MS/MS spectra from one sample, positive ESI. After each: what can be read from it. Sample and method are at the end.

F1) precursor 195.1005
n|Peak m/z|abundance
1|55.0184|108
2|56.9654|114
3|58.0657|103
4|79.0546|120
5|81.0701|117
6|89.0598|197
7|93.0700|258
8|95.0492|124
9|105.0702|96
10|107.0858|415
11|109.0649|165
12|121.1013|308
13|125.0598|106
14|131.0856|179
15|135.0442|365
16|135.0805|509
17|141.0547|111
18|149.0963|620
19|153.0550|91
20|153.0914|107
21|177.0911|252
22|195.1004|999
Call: Neutral losses: H2O to 177.0911, CH2O2 to 149.0963, CH2O2 + H2O to 131.0856. Small ions: 149.0963 C10H13O+, 131.0856 C10H11+, 107.0858 C8H11+, 93.0700 C7H9+, 89.0598 C4H9O2+, 81.0701 C6H9+, 79.0546 C6H7+, 55.0184 C3H3O+. Possible markers: 89.0598 (polyethylene glycol unit). No confident formula. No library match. Eluted at 88 s.

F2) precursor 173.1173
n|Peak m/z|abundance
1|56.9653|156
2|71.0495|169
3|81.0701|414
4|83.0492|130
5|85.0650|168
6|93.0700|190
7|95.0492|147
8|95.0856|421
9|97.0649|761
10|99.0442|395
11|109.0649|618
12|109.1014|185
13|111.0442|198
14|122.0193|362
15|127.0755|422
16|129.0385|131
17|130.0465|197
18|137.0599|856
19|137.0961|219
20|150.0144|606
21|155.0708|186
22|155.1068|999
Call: Neutral losses: H2O to 155.1068, 2 H2O to 137.0961, C2H6O to 127.0755, CH2O2 + H2O to 109.1014. C9H17O3+; most likely C9H16O3 as [M+H]+. No structure assigned. Eluted at 88 s.

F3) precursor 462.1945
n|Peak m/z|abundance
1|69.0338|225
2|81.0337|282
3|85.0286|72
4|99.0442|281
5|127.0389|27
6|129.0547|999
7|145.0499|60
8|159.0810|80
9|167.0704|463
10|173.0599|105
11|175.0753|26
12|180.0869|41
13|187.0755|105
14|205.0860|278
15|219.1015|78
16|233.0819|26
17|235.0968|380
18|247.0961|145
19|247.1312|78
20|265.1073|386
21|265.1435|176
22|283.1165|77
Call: Best ion formula, uncertain: C20H32NO11+. This scan alone may not settle the call. Eluted at 88 s.

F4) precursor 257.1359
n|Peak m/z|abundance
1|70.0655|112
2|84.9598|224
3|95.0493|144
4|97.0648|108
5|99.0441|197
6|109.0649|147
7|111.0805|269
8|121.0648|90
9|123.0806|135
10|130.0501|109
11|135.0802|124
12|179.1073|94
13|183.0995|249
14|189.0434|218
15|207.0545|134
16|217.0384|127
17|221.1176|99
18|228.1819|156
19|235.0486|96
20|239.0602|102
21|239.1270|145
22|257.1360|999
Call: Small ions: 70.0655 C4H8N+. Possible markers: 70.0655 (proline immonium). No confident formula. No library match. Eluted at 91 s.

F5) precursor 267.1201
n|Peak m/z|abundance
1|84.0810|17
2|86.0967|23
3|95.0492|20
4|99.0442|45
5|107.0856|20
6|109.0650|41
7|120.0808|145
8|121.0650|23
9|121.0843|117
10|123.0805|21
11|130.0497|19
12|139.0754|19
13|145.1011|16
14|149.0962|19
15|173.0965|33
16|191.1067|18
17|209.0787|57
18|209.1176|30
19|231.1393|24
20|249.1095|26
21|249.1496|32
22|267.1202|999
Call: Neutral losses: H2O to 249.1095. Small ions: 130.0497 C5H8NO3+, 120.0808 C8H10N+, 109.0650 C7H9O+, 107.0856 C8H11+, 99.0442 C5H7O2+, 86.0967 C5H12N+, 84.0810 C5H10N+. Possible markers: 120.0808 (phenylalanine immonium), 86.0967 (leucine or isoleucine immonium). No confident formula. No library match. Eluted at 91 s.

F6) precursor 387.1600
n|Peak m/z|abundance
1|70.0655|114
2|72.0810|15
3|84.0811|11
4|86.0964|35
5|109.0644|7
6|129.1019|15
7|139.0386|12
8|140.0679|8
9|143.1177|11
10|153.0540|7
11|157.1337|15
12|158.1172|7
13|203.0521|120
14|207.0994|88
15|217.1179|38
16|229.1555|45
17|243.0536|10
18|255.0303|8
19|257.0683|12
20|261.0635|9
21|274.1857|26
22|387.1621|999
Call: Small ions: 86.0964 C5H12N+, 84.0811 C5H10N+, 72.0810 C4H10N+, 70.0655 C4H8N+. Possible markers: 86.0964 (leucine or isoleucine immonium), 70.0655 (proline immonium). No confident formula. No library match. Eluted at 92 s.

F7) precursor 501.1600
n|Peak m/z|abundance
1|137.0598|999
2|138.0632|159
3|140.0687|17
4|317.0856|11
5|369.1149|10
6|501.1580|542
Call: Tentatively Kelampayoside A, COc1cc(OC2OC(COC3OCC(O)(CO)C3O)C(O)C(O)C2O)cc(OC)c1OC or a related isomer (C20H30O13, [M+Na]+). Eluted at 92 s.
Structure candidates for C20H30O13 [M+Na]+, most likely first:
- 10% Kelampayoside A, COc1cc(OC2OC(COC3OCC(O)(CO)C3O)C(O)C(O)C2O)cc(OC)c1OC
- 5% COc1cc(OC2OC(COC3OCC(O)C(O)C3O)C(O)C(O)C2O)cc(OC)c1OC
- 85% not listed

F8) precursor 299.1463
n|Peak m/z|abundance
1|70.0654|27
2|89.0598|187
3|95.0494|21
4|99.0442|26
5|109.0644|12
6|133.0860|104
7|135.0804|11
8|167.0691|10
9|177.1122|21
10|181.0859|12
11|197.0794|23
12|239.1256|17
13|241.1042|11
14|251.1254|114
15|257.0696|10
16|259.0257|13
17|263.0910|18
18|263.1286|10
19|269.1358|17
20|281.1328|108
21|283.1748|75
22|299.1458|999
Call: Small ions: 95.0494 C6H7O+, 89.0598 C4H9O2+, 70.0654 C4H8N+. Possible markers: 89.0598 (polyethylene glycol unit). No confident formula. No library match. Eluted at 92 s.

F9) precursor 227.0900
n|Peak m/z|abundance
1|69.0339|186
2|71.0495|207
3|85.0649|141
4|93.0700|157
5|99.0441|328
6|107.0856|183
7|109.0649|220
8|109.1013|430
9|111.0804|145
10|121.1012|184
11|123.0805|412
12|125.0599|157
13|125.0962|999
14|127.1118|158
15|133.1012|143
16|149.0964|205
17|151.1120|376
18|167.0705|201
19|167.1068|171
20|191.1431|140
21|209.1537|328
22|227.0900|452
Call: Best ion formula, uncertain: C11H15O5+. This scan alone may not settle the call. Eluted at 93 s.
Structure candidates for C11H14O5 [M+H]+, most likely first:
- 15% COc1cc(C(=O)CCO)cc(OC)c1O
- 14% 3-hydroxy-1-(2-hydroxy-4,5-dimethoxyphenyl)propan-1-one, COc1cc(O)c(C(=O)CCO)cc1OC
- 4% 3-hydroxy-1-(2-hydroxy-4,6-dimethoxyphenyl)propan-1-one, COc1cc(O)c(C(=O)CCO)c(OC)c1
- 67% not listed

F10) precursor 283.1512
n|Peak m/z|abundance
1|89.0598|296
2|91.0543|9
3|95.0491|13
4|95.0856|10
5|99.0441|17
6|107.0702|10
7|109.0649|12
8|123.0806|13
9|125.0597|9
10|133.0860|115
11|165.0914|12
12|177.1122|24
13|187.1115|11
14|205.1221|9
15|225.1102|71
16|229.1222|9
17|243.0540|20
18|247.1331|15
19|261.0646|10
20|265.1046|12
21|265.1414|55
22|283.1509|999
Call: Neutral losses: H2O to 265.1414. Best ion formula, uncertain: C13H24NaO5+. This scan alone may not settle the call. Eluted at 94 s.

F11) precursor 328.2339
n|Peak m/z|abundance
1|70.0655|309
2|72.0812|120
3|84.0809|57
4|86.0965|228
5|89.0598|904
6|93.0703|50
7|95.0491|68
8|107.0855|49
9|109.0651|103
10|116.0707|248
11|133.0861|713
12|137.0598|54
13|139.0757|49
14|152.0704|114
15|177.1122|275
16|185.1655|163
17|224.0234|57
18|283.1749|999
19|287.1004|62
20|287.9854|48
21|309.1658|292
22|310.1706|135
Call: Best ion formula, uncertain: C14H34NO7+. This scan alone may not settle the call. Eluted at 95 s.

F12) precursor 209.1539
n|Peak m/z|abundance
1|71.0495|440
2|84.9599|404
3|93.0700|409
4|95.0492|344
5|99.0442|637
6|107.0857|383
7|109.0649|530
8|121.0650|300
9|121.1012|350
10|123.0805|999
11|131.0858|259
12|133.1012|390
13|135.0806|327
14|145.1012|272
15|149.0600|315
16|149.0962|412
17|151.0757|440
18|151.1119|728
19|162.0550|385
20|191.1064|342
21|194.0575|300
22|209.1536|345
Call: C13H21O2+; most likely C13H20O2 as [M+H]+. No structure assigned. Eluted at 96 s.

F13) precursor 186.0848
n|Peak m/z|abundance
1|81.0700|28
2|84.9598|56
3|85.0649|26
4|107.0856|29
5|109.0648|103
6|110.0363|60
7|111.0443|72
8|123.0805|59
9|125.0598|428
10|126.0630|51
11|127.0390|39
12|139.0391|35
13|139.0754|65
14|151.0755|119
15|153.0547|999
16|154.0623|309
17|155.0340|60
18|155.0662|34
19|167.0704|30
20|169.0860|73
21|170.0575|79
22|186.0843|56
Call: C9H13O4+; most likely C9H12O4 as [M+H]+. No structure assigned. What was isolated is the M+1 isotope of that ion. Eluted at 96 s.

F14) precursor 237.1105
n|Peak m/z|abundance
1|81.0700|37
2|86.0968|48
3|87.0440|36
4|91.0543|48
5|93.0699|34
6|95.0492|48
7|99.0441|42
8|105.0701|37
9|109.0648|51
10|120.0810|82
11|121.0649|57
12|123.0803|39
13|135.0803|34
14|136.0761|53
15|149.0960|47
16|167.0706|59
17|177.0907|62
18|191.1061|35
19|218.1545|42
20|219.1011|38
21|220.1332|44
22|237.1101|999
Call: Neutral losses: H2O to 219.1011, CH2O2 to 191.1061, C2H4O2 to 177.0907. Small ions: 120.0810 C8H10N+, 105.0701 C8H9+, 93.0699 C7H9+, 91.0543 C7H7+, 87.0440 C4H7O2+, 86.0968 C5H12N+, 81.0700 C6H9+. Possible markers: 120.0810 (phenylalanine immonium), 91.0543 (benzyl or tropylium), 86.0968 (leucine or isoleucine immonium). No confident formula. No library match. Eluted at 96 s.

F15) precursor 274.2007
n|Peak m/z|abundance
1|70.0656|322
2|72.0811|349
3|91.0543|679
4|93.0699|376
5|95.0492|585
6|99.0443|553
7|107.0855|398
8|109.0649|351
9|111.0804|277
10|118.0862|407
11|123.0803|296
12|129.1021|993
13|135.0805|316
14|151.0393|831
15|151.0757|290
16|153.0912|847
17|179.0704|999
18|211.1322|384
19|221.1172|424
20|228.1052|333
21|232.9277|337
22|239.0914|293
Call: Best ion formula, uncertain: C14H28NO4+. This scan alone may not settle the call. Eluted at 98 s.

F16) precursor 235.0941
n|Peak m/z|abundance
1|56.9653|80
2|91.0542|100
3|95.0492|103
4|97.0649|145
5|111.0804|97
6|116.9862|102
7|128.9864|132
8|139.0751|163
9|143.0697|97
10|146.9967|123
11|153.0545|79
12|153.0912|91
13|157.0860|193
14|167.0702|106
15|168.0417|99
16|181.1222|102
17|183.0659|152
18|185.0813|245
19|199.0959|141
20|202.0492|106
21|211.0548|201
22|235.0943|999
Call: C11H16NaO4+; most likely C11H16O4 as [M+Na]+. No structure assigned. This scan alone may not settle the call. Eluted at 98 s.

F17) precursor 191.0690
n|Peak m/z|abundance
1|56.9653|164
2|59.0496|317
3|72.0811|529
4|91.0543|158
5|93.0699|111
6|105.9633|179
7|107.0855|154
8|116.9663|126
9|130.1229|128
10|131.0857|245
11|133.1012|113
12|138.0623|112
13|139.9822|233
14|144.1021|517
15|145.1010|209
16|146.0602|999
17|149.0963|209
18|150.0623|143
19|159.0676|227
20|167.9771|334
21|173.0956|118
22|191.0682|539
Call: Best ion formula, uncertain: C9H12NaO3+. This scan alone may not settle the call. Much of the strong signal is not assigned to this ion. Eluted at 98 s.

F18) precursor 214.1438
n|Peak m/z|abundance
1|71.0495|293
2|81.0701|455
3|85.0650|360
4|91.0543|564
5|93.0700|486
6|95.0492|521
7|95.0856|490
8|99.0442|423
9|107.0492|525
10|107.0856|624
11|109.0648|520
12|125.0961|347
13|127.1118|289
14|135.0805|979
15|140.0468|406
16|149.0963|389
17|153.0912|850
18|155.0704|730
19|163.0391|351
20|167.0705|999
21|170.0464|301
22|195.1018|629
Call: Neutral losses: C3H9N to 155.0704. C11H20NO3+; most likely C11H16O3 as [M+NH4]+. No structure assigned. Eluted at 99 s.

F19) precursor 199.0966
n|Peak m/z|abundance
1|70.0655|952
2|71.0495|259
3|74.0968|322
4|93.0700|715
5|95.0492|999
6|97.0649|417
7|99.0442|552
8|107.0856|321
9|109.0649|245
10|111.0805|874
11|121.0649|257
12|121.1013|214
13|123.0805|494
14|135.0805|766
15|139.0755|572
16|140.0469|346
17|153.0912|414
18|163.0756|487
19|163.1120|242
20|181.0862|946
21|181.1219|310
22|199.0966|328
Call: Neutral losses: H2O to 181.0862, 2 H2O to 163.0756, CH2O2 to 153.0912, C2H4O2 to 139.0755. Small ions: 107.0856 C8H11+, 93.0700 C7H9+, 71.0495 C4H7O+, 70.0655 C4H8N+. Possible markers: 70.0655 (proline immonium). No confident formula. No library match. Eluted at 101 s.

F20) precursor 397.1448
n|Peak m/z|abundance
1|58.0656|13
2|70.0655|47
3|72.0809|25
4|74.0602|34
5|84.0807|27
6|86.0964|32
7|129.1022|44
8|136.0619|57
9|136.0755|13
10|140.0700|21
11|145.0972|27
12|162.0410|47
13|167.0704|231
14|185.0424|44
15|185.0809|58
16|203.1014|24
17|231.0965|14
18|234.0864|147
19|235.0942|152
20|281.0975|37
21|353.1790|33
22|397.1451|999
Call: Small ions: 145.0972 C6H13N2O2+, 86.0964 C5H12N+, 84.0807 C5H10N+, 74.0602 C3H8NO+, 72.0809 C4H10N+, 70.0655 C4H8N+, 58.0656 C3H8N+. Possible markers: 70.0655 (proline immonium). No confident formula. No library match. Eluted at 102 s.

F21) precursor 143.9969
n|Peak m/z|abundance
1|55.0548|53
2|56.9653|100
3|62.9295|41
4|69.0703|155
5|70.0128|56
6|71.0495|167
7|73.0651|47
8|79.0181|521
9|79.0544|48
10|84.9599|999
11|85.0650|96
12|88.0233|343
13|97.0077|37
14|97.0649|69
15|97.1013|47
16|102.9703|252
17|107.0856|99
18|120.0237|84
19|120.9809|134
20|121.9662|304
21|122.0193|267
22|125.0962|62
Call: Small ions: 79.0181 C5H3O+. No confident formula. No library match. Eluted at 102 s.

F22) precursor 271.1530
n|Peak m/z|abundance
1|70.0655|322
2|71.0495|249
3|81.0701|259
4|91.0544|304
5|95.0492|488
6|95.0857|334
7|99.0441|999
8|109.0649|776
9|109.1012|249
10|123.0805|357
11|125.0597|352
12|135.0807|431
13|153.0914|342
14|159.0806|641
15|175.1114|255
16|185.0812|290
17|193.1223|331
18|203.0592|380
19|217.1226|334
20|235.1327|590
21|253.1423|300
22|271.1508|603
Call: Neutral losses: H2O to 253.1423, 2 H2O to 235.1327, 3 H2O to 217.1226, C6H10O5 to 109.1012. Small ions: 109.1012 C8H13+, 95.0857 C7H11+, 91.0544 C7H7+, 81.0701 C6H9+, 71.0495 C4H7O+, 70.0655 C4H8N+. Possible markers: 91.0544 (benzyl or tropylium), 70.0655 (proline immonium). Formula candidates: C8H24N4O4P+ (score 0.20, explains 95%). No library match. Eluted at 104 s.

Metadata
Sample origin: Homo sapiens
Acquired on: Q Exactive
Study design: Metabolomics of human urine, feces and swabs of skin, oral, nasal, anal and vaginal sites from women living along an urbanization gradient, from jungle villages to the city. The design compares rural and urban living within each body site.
Material: vagina
Method: C18 positive ESI, Q Exactive
Extract: ethanol-water (9:1)
Clinical group: healthy
Data set: Amerindians UrbanizationGradient
